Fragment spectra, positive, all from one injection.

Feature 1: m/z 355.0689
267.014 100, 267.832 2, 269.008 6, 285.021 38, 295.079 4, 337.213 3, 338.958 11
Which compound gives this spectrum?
Likely siloxane background ion. This scan alone may not settle the call. Estimated probability 0.93. RT 715 s.

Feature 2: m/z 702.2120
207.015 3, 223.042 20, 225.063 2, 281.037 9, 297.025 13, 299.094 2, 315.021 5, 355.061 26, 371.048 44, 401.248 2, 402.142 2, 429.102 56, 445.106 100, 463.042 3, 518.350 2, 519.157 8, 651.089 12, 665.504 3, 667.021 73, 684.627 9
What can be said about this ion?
Likely siloxane background ion. This scan alone may not settle the call. Estimated probability 0.93. RT 720 s.

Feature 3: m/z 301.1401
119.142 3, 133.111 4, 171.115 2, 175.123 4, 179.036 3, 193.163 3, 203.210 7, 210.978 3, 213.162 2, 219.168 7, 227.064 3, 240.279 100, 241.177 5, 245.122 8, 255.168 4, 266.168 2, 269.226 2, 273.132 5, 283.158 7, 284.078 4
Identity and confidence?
Tentative composition C16H22NaO4+. RT 726 s.

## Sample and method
Organism or sample type: Homo sapiens
MS platform: LTQ Velos ETD
This injection: material: cerebrospinal fluid; method: LC-MS/MS lipidomics, positive mode; clinical group: undiagnosed disease patient or relative
Study: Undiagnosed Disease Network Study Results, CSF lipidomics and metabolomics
